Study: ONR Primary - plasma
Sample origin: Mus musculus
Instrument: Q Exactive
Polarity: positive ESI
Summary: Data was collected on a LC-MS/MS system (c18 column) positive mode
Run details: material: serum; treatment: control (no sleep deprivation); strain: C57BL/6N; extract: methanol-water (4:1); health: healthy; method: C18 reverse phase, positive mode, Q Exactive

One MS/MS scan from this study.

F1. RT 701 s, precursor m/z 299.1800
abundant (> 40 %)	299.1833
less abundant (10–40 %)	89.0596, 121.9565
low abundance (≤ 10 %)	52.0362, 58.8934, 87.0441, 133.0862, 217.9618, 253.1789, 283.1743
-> Low-mass fragments fit 133.0862 C6H13O3+, 89.0596 C4H9O2+, 87.0441 C4H7O2+. No formula scored well. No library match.
